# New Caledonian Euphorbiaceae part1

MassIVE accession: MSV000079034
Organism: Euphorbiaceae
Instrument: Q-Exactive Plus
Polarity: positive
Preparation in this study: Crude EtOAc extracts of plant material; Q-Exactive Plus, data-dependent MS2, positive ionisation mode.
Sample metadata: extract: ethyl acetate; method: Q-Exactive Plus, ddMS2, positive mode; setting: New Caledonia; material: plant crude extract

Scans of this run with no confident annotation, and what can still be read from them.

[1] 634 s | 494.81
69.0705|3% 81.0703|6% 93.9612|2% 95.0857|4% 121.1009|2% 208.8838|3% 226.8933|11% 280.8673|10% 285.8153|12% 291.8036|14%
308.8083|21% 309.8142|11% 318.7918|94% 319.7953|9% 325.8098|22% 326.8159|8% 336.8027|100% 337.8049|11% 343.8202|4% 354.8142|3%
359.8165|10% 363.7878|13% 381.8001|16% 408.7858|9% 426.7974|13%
Likely inorganic or metal-containing ion.

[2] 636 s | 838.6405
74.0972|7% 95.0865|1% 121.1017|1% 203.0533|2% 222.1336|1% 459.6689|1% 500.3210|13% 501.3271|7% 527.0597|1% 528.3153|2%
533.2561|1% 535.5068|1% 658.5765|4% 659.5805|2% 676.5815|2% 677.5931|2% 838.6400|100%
Fragments with one fitting formula: 121.1017 C9H13+. No formula scored well. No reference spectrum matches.

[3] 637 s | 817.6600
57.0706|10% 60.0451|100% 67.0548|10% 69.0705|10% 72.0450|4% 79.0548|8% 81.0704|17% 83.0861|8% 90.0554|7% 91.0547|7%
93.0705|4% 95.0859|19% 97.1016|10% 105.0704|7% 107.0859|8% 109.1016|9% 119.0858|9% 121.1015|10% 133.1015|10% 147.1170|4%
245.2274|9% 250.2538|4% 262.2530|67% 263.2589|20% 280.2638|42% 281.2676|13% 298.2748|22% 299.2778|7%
A weak lead: HexCer 40:1;O4, C46H89NO10, [M+H]+. What was isolated is the M+1 isotope of that ion.

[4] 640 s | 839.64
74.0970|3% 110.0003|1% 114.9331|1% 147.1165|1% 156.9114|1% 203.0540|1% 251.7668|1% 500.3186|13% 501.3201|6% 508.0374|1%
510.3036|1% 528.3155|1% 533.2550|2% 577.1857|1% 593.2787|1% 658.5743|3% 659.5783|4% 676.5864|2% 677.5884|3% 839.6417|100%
Tentative composition C46H89NNaO10+. What was isolated is the M+1 isotope of that ion.

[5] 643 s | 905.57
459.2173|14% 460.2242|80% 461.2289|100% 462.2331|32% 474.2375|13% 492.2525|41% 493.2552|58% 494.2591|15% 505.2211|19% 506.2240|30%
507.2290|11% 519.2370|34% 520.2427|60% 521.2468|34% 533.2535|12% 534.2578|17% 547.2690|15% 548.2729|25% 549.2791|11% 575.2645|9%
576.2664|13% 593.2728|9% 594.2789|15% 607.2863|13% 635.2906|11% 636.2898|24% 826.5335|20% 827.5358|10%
Tentative composition C55H75N4O7+. What was isolated is the M+2 isotope of that ion.

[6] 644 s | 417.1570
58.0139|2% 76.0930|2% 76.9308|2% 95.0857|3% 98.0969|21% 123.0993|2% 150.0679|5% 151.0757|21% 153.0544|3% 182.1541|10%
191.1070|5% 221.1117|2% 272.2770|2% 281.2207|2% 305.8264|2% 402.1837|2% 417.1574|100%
Fragments with one fitting formula: 151.0757 C9H11O2+, 98.0969 C6H12N+, 95.0857 C7H11+. No formula scored well. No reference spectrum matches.

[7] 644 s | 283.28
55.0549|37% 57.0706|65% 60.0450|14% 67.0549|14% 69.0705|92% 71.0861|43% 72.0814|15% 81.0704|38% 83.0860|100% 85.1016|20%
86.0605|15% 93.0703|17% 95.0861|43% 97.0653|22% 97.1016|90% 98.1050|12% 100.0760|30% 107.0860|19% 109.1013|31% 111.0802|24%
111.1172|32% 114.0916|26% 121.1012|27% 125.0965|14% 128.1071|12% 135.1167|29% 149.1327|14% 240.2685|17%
Fragments with one fitting formula: 83.0860 C6H11+, 81.0704 C6H9+, 72.0814 C4H10N+, 71.0861 C5H11+, 69.0705 C5H9+, 67.0549 C5H7+, 60.0450 C2H6NO+. No formula scored well. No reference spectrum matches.

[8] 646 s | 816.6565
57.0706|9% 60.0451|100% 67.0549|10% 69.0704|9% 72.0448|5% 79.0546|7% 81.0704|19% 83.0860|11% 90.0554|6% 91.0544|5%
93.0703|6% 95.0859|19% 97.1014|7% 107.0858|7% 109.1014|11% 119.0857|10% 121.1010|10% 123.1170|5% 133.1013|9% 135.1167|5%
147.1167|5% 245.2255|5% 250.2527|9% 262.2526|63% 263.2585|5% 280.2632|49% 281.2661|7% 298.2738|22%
Fragments with one fitting formula: 135.1167 C10H15+, 133.1013 C10H13+, 123.1170 C9H15+, 121.1010 C9H13+, 119.0857 C9H11+, 109.1014 C8H13+, 107.0858 C8H11+, 97.1014 C7H13+, 95.0859 C7H11+, 93.0703 C7H9+, 91.0544 C7H7+, 90.0554 C3H8NO2+, 83.0860 C6H11+, 81.0704 C6H9+, 79.0546 C6H7+, 72.0448 C3H6NO+, 69.0704 C5H9+, 67.0549 C5H7+, 60.0451 C2H6NO+. No formula scored well. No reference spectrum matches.
